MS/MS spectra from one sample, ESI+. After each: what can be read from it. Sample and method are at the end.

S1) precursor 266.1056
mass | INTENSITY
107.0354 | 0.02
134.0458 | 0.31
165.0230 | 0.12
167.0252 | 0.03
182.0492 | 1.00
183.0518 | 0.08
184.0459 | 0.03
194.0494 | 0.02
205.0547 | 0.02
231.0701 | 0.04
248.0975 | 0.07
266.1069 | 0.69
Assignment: [M+H]+ of C11H15N5OS, probably CSc1nc(NCC=C(C)CO)c2[nH]cnc2n1. Class: Imidazopyrimidines. It comes off at 5.0 min.
Candidates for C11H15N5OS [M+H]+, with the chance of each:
- CSc1nc(NCC=C(C)CO)c2[nH]cnc2n1, p=0.73
- not listed, p=0.27
Assigned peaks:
- 134.0458: C5H4N5+
- 165.0230: C6H5N4S+ (piece *c1nc(SC)nc2nc[nH]c12)
- 182.0492: C6H8N5S+ (piece *Nc1nc(SC)nc2nc[nH]c12)
- 248.0975: C11H14N5S+ loss of H2O
- 266.1069: precursor

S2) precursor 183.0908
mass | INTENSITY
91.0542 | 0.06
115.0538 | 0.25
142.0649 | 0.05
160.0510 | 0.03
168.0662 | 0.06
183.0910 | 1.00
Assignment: Tentatively Harman, Cc1nccc2c1[nH]c1ccccc12 (C12H10N2, [M+H]+). It comes off at 3.9 min.
Candidates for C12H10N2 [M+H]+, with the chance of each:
- Harman, Cc1nccc2c1[nH]c1ccccc12, p=0.61
- not listed, p=0.39
Assigned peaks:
- 91.0542: C7H7+ loss of C5H4N2
- 115.0538: C9H7+ loss of C3H4N2
- 142.0649: C10H8N+ loss of C2H3N
- 183.0910: precursor

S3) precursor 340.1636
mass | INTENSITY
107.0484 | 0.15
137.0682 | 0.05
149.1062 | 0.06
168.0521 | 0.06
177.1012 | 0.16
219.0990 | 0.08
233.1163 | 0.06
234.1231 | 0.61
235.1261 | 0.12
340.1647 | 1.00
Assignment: Ion formula probably C19H22N3O3+. It comes off at 5.8 min.
Assigned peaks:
- 107.0484: C7H7O+
- 149.1062: C9H13N2+
- 177.1012: C10H13N2O+
- 233.1163: C14H17O3+
- 234.1231: C12H16N3O2+
- 340.1647: precursor

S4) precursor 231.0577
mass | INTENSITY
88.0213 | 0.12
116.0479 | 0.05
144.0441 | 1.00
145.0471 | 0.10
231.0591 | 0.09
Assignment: Tentatively 3-(4,5-dihydro-1,3-thiazole-2-carbonyl)-1H-indole, O=C(C1=NCCS1)c1c[nH]c2ccccc12 (C12H10N2OS, [M+H]+). Class: Indoles and derivatives. It comes off at 7.4 min.
Candidates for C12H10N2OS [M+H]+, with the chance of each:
- 3-(4,5-dihydro-1,3-thiazole-2-carbonyl)-1H-indole, O=C(C1=NCCS1)c1c[nH]c2ccccc12, p=0.56
- not listed, p=0.44
Assigned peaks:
- 88.0213: C3H6NS+
- 116.0479: C8H6N+
- 144.0441: C9H6NO+ loss of C3H5NS
- 231.0591: precursor

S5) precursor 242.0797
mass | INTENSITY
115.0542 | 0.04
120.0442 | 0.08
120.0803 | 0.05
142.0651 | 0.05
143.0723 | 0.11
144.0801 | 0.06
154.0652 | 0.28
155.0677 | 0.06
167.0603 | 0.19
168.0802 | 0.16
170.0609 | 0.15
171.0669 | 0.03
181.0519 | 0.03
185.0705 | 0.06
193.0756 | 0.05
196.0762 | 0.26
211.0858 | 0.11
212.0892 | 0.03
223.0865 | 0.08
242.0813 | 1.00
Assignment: C14H12NO3+; most likely C14H11NO3 as [M+H]+. No structure assigned. It comes off at 6.6 min.
Assigned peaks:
- 115.0542: C9H7+
- 120.0442: C7H6NO+
- 142.0651: C10H8N+
- 144.0801: C10H10N+ loss of C4H2O3
- 154.0652: C11H8N+ loss of C3H4O3
- 168.0802: C12H10N+ loss of C2H2O3
- 170.0609: C11H8NO+ loss of C3H4O2
- 196.0762: C13H10NO+ loss of CH2O2
- 242.0813: precursor

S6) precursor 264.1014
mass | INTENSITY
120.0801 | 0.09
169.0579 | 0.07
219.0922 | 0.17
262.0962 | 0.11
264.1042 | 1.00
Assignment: Ion formula probably C17H14NO2+. This scan alone may not settle the call. It comes off at 4.4 min.

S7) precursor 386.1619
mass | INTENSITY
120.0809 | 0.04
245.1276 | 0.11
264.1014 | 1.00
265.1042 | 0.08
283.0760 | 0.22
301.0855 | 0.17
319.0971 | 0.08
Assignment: Tentative formulas, best first: C21H24NO6+ (score 0.25, explains 100%). It comes off at 4.6 min.

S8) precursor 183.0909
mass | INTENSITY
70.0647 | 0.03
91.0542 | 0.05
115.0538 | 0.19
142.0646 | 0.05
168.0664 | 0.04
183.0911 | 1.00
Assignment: Tentatively Harman, Cc1nccc2c1[nH]c1ccccc12 (C12H10N2, [M+H]+). It comes off at 3.9 min.
Candidates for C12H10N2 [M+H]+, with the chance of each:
- Harman, Cc1nccc2c1[nH]c1ccccc12, p=0.63
- Marinoquinoline A, Cc1nc2ccccc2c2cc[nH]c12, p=0.05
- not listed, p=0.32
Assigned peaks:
- 91.0542: C7H7+ loss of C5H4N2
- 115.0538: C9H7+ loss of C3H4N2
- 142.0646: C10H8N+ loss of C2H3N
- 183.0911: precursor

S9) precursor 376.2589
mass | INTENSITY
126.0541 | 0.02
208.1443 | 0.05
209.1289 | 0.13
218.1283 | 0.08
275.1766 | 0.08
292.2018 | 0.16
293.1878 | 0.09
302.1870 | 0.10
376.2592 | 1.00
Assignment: Tentatively CC(C)(C)C(=O)Nc1cc(NC(=O)C(C)(C)C)cc(NC(=O)C(C)(C)C)c1 (C21H33N3O3, [M+H]+). Class: Benzene and substituted derivatives. It comes off at 9.5 min.
Candidates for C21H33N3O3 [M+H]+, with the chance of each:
- CC(C)(C)C(=O)Nc1cc(NC(=O)C(C)(C)C)cc(NC(=O)C(C)(C)C)c1, p=0.70
- not listed, p=0.30
Assigned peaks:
- 126.0541: C6H8NO2+
- 208.1443: C11H18N3O+
- 209.1289: C11H17N2O2+
- 218.1283: C12H16N3O+
- 275.1766: C16H23N2O2+
- 292.2018: C16H26N3O2+ loss of C5H8O
- 302.1870: C17H24N3O2+ loss of C4H10O
- 376.2592: precursor

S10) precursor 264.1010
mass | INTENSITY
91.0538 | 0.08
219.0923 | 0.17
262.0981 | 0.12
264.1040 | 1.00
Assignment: Ion formula probably C17H14NO2+. This scan alone may not settle the call. It comes off at 4.4 min.

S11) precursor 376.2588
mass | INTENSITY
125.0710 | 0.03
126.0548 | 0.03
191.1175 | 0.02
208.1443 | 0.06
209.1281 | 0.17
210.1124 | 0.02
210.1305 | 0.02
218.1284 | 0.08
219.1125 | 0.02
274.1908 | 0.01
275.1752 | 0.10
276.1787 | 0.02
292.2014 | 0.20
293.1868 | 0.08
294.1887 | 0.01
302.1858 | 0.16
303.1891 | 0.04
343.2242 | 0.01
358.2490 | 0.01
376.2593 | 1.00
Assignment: [M+H]+ of C21H33N3O3, probably CC(C)(C)C(=O)Nc1cc(NC(=O)C(C)(C)C)cc(NC(=O)C(C)(C)C)c1. Class: Benzene and substituted derivatives. It comes off at 9.6 min.
Candidates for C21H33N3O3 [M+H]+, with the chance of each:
- CC(C)(C)C(=O)Nc1cc(NC(=O)C(C)(C)C)cc(NC(=O)C(C)(C)C)c1, p=0.71
- not listed, p=0.29
Assigned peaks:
- 125.0710: C6H9N2O+
- 126.0548: C6H8NO2+
- 191.1175: C11H15N2O+
- 208.1443: C11H18N3O+
- 209.1281: C11H17N2O2+
- 210.1124: C11H16NO3+
- 218.1284: C12H16N3O+
- 219.1125: C12H15N2O2+
- 274.1908: C16H24N3O+
- 275.1752: C16H23N2O2+ (piece *c1cc(NC(=O)C(C)(C)C)cc(NC(=O)C(C)(C)C)c1)
- 292.2014: C16H26N3O2+ (piece *Nc1cc(NC(=O)C(C)(C)C)cc(NC(=O)C(C)(C)C)c1)
- 302.1858: C17H24N3O2+ loss of C4H10O
- 358.2490: C21H32N3O2+ loss of H2O
- 376.2593: precursor

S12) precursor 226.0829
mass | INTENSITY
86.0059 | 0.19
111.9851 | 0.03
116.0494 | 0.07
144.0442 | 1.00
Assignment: Ion formula probably C12H13NNaO2+. Class: Indoles and derivatives. It comes off at 8.2 min.
Candidates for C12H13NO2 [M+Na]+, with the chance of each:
- propan-2-yl 1H-indole-3-carboxylate, CC(C)OC(=O)c1c[nH]c2ccccc12, p=0.13
- propyl 1H-indole-3-carboxylate, CCCOC(=O)c1c[nH]c2ccccc12, p=0.04
- not listed, p=0.83
Assigned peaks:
- 116.0494: C8H6N+
- 144.0442: C9H6NO+ loss of C3H7NaO

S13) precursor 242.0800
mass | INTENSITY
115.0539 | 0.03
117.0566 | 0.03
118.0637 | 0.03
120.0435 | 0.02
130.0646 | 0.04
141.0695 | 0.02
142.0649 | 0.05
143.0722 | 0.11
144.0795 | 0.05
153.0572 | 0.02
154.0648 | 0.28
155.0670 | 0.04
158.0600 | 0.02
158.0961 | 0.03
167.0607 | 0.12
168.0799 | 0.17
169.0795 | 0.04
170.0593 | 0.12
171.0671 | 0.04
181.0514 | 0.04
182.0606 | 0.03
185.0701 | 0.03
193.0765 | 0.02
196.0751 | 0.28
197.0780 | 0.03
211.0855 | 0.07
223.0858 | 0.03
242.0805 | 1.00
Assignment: C14H12NO3+; most likely C14H11NO3 as [M+H]+. No structure assigned. It comes off at 6.7 min.
Assigned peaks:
- 115.0539: C9H7+
- 118.0637: C8H8N+
- 120.0435: C7H6NO+
- 130.0646: C9H8N+
- 141.0695: C11H9+
- 142.0649: C10H8N+
- 144.0795: C10H10N+ loss of C4H2O3
- 154.0648: C11H8N+ loss of C3H4O3
- 158.0600: C10H8NO+ loss of C4H4O2
- 158.0961: C11H12N+ loss of C3O3
- 168.0799: C12H10N+ loss of C2H2O3
- 170.0593: C11H8NO+ loss of C3H4O2
- 182.0606: C12H8NO+ loss of C2H4O2
- 196.0751: C13H10NO+ loss of CH2O2
- 242.0805: precursor

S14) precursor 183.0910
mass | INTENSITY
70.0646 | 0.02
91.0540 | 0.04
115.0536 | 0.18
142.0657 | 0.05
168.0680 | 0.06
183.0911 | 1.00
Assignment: [M+H]+ of C12H10N2, probably Harman, Cc1nccc2c1[nH]c1ccccc12. Class: Harmala alkaloids. It comes off at 3.9 min.
Candidates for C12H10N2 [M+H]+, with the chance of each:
- Harman, Cc1nccc2c1[nH]c1ccccc12, p=0.89
- not listed, p=0.11
Assigned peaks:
- 91.0540: C7H7+ loss of C5H4N2
- 115.0536: C9H7+ loss of C3H4N2
- 142.0657: C10H8N+ loss of C2H3N
- 183.0911: precursor

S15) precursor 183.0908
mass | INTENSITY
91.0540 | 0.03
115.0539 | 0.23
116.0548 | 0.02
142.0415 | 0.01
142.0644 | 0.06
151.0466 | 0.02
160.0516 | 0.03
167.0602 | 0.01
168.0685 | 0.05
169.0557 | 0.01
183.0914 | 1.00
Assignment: [M+H]+ of C12H10N2, probably Harman, Cc1nccc2c1[nH]c1ccccc12. Class: Harmala alkaloids. It comes off at 4.1 min.
Candidates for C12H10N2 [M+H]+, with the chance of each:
- Harman, Cc1nccc2c1[nH]c1ccccc12, p=0.90
- not listed, p=0.10
Assigned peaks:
- 91.0540: C7H7+ loss of C5H4N2
- 115.0539: C9H7+ loss of C3H4N2
- 142.0644: C10H8N+ loss of C2H3N
- 167.0602: C11H7N2+ loss of CH4
- 183.0914: precursor

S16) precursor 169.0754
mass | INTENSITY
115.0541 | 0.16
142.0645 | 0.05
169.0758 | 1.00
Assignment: Tentatively Norharman, c1ccc2c(c1)[nH]c1cnccc12 (C11H8N2, [M+H]+). Class: Indoles and derivatives. It comes off at 3.7 min.
Candidates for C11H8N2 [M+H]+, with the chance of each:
- Norharman, c1ccc2c(c1)[nH]c1cnccc12, p=0.54
- 5-Carboline, c1ccc2c(c1)[nH]c1ccncc12, p=0.04
- not listed, p=0.42
Assigned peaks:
- 115.0541: C9H7+ loss of C2H2N2
- 142.0645: C10H8N+ loss of HCN
- 169.0758: precursor

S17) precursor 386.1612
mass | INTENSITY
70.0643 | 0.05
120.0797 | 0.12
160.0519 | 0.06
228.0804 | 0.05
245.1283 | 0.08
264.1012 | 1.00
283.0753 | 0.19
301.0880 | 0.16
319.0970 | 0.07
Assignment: Tentative formulas, best first: C21H25ClN3O2+ (score 0.61, explains 100%). Top candidate: [M+H]+ of C21H24ClN3O2. If C21H25ClN3O2+: fragment formulas: 319.0970 C20H16ClN2+, 264.1012 C17H14NO2+, 228.0804 C11H15ClNO2+, 120.0797 C8H10N+, 70.0643 C4H8N+. It comes off at 4.6 min.

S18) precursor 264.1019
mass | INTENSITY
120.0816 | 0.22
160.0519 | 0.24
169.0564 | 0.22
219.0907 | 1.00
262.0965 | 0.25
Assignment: Tentative formulas, best first: C9H18N3O4S+ (score 0.19, explains 83%). It comes off at 4.2 min.

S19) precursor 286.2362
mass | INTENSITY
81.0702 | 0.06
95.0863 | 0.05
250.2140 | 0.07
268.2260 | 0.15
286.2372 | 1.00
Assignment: C16H32NO3+; most likely C16H31NO3 as [M+H]+. No structure assigned. It comes off at 7.5 min.
Assigned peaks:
- 81.0702: C6H9+
- 95.0863: C7H11+
- 250.2140: C16H28NO+ loss of 2 H2O
- 268.2260: C16H30NO2+ loss of H2O
- 286.2372: precursor

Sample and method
Source: Burkholderia
Instrument: impact
This injection: strain: Burkholderia thailandensis E264; medium: LB; time: 24 h; extract: ethyl acetate
Dataset: Burkholderia trimethoprim LB
